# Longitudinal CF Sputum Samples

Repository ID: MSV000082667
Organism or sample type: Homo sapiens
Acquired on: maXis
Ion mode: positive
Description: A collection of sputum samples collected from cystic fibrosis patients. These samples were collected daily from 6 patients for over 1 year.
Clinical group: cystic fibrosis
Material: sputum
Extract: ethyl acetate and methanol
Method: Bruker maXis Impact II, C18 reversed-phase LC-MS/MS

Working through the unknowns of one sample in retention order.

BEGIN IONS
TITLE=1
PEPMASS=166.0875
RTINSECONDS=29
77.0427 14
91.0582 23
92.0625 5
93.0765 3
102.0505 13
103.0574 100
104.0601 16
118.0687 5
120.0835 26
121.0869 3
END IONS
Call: Tentative composition C9H12NO2+. Much of the strong signal is not assigned to this ion.

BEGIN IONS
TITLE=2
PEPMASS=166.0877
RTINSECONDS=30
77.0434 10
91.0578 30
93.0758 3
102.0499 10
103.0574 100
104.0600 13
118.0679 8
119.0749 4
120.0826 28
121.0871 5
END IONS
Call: Tentative composition C9H12NO2+. Much of the strong signal is not assigned to this ion.

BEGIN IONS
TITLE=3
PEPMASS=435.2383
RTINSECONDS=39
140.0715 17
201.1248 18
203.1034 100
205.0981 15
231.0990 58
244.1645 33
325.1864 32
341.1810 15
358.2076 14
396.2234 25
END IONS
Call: Probably not a sample metabolite as such: magnesium adduct ion, MgC15H38N3O8Na+. (p = 0.59)

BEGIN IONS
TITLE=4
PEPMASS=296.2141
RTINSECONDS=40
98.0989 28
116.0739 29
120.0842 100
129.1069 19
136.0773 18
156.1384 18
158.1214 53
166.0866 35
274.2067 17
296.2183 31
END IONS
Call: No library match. No formula scored well.

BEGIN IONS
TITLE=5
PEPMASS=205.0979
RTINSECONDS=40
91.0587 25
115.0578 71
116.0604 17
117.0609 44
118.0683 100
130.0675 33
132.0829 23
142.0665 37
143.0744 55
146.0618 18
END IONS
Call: Likely formula C11H12N2O2 ([M+H]+, ion C11H13N2O2+). Much of the strong signal is not assigned to this ion.

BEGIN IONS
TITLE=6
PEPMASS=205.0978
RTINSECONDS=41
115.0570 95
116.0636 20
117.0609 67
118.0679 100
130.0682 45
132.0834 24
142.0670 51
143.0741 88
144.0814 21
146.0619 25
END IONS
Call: Likely formula C11H12N2O2 ([M+H]+, ion C11H13N2O2+). Much of the strong signal is not assigned to this ion.

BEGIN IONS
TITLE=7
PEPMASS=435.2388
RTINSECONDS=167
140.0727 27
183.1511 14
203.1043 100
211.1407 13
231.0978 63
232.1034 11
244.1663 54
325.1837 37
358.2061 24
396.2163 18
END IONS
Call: Probably not a sample metabolite as such: magnesium adduct ion, MgC15H38N3O8Na+. (p = 0.59)

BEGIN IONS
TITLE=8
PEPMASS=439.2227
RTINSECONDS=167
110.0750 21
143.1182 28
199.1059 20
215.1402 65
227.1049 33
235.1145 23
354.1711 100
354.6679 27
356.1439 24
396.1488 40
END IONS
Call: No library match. No formula scored well.

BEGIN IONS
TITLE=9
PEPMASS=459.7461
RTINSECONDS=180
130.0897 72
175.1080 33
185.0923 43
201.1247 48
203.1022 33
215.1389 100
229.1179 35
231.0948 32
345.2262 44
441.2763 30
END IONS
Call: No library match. No formula scored well.

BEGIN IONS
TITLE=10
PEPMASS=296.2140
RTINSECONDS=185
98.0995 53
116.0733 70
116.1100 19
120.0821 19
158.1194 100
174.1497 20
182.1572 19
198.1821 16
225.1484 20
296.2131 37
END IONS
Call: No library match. No formula scored well. Low-mass fragments fit 120.0821 C8H10N+.

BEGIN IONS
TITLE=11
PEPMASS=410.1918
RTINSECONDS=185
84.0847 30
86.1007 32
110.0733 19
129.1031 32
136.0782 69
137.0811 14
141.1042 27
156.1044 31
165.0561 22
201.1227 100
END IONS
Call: Composition C19H28N3O7+; not identified further. A better scan would help confirm this.

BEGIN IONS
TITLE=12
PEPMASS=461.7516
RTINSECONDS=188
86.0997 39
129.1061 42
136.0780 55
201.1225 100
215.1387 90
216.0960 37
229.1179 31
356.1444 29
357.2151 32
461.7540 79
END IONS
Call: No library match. No formula scored well.

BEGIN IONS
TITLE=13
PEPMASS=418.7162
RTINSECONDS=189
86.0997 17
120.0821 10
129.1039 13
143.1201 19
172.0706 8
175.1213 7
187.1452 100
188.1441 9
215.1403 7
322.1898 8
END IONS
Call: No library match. No formula scored well. Low-mass fragments fit 129.1039 C6H13N2O+, 120.0821 C8H10N+.

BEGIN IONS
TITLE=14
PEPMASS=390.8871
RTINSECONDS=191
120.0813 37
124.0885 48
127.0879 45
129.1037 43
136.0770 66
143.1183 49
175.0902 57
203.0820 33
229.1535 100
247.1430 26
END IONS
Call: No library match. No formula scored well. Low-mass fragments fit 136.0770 C8H10NO+, 129.1037 C6H13N2O+, 127.0879 C6H11N2O+, 120.0813 C8H10N+.

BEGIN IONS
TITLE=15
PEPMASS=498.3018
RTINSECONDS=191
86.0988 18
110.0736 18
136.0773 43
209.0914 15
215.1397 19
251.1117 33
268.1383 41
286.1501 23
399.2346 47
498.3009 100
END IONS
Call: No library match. No formula scored well. Low-mass fragments fit 136.0773 C8H10NO+.

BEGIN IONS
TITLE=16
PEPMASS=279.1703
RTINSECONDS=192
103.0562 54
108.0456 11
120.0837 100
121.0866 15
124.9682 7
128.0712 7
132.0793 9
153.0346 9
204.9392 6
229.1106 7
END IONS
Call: Likely formula C15H22N2O3 ([M+H]+, ion C15H23N2O3+). Much of the strong signal is not assigned to this ion.

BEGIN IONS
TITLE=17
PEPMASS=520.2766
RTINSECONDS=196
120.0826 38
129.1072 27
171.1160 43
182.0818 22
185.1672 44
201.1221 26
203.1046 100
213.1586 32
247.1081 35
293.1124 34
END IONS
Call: Tentative composition C25H38N5O7+. A better scan would help confirm this. (p = 0.78).
Peaks: 120.0826: C8H10N+; 182.0818: C9H12NO3+; 185.1672: C10H21N2O+; 203.1046: C8H15N2O4+; 293.1124: C9H17N4O7+
Chance of each structure for C25H37N5O7 [M+H]+: 10% CCOC(=O)C(NC(=O)CNC(=O)C(Cc1ccccc1)NC(=O)C(CC(C)C)NC(=O)CN)C(C)=O; 4% CCC(C)C(NC(=O)C(CC(C)C)NC(=O)O)C(=O)C(=O)NCC(=O)NC(Cc1ccccc1)C(N)=O; 86% not listed

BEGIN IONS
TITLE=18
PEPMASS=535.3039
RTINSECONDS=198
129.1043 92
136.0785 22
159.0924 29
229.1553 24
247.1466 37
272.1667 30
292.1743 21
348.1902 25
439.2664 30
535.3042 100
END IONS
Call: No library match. No formula scored well. Low-mass fragments fit 159.0924 C10H11N2+.

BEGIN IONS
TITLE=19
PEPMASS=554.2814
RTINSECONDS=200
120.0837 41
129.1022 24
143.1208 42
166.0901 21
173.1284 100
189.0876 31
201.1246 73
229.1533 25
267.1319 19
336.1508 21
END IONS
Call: Likely formula C25H39N5O9 ([M+H]+, ion C25H40N5O9+). A better scan would help confirm this. (p = 0.79).
Peaks: 129.1022: C6H13N2O+; 189.0876: C7H13N2O4+; 201.1246: C9H17N2O3+; 267.1319: C8H19N4O6+

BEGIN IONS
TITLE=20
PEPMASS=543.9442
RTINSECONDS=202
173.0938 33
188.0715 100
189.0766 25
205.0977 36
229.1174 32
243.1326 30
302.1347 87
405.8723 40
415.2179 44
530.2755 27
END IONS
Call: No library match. No formula scored well.

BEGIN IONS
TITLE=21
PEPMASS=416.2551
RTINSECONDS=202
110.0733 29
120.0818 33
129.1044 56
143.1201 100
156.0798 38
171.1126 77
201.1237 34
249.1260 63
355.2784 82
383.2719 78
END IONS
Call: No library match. No formula scored well. Low-mass fragments fit 120.0818 C8H10N+.

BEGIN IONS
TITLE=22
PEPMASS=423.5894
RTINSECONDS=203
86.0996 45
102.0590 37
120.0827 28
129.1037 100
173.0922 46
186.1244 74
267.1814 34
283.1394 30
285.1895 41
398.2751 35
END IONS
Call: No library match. No formula scored well. Low-mass fragments fit 129.1037 C6H13N2O+, 120.0827 C8H10N+.

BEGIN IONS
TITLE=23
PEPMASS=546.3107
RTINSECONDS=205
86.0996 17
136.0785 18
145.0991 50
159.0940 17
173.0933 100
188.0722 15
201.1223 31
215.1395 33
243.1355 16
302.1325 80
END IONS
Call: Tentative composition C24H44N5O9+. (p = 0.65).
Peaks: 145.0991: C6H13N2O2+; 173.0933: C7H13N2O3+; 188.0722: C11H10NO2+; 215.1395: C10H19N2O3+; 243.1355: C11H19N2O4+; 302.1325: C7H20N5O8+

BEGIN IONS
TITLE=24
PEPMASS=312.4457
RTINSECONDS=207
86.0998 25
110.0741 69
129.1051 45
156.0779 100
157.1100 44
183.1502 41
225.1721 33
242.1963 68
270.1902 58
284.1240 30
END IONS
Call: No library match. No formula scored well.

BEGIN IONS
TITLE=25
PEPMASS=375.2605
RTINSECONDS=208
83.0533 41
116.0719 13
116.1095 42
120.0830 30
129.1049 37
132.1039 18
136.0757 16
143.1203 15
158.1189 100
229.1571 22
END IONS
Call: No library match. No formula scored well. Low-mass fragments fit 116.0719 C5H10NO2+.

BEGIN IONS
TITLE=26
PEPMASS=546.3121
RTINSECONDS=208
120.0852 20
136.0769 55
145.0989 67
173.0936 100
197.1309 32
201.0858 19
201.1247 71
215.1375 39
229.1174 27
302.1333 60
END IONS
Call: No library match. No formula scored well.

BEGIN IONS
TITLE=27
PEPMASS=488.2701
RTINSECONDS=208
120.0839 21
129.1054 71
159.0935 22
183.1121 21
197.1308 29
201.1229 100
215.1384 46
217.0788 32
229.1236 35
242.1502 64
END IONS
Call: Likely formula C21H37N5O8 ([M+H]+, ion C21H38N5O8+). A better scan would help confirm this. (p = 0.88).
Peaks: 159.0935: C10H11N2+; 183.1121: C7H13N5O+•; 197.1308: C10H17N2O2+; 229.1236: C15H17O2+; 242.1502: C11H20N3O3+

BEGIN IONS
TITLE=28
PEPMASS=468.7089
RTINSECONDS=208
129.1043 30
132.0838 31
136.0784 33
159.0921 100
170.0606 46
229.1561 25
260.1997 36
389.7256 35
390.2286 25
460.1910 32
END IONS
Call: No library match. No formula scored well. Low-mass fragments fit 159.0921 C10H11N2+.

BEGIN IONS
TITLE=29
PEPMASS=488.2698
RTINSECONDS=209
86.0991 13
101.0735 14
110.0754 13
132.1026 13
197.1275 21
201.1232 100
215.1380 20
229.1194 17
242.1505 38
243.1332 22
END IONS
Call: Likely formula C21H37N5O8 ([M+H]+, ion C21H38N5O8+). (p = 0.90).
Peaks: 132.1026: C6H14NO2+; 197.1275: C8H15N5O+•; 229.1194: C10H17N2O4+; 242.1505: C11H20N3O3+; 243.1332: C6H19N4O6+

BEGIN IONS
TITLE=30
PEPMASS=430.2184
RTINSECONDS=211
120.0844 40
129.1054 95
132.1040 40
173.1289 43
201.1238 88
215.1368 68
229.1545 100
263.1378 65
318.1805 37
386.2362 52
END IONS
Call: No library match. No formula scored well.

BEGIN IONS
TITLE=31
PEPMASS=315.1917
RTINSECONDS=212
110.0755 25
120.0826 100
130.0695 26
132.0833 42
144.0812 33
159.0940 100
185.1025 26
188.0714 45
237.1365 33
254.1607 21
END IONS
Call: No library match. No formula scored well. Low-mass fragments fit 120.0826 C8H10N+.

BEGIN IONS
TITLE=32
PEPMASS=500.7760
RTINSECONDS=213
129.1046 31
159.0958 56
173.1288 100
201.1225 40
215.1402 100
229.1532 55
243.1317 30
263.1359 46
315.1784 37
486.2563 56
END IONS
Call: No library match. No formula scored well.

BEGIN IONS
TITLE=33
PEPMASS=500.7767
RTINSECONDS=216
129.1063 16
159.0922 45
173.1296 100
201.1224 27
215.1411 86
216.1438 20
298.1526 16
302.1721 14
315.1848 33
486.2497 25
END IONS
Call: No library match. No formula scored well. Low-mass fragments fit 159.0922 C10H11N2+.

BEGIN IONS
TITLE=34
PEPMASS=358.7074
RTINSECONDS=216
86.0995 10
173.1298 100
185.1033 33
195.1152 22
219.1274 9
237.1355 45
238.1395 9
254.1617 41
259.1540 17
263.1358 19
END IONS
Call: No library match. No formula scored well.
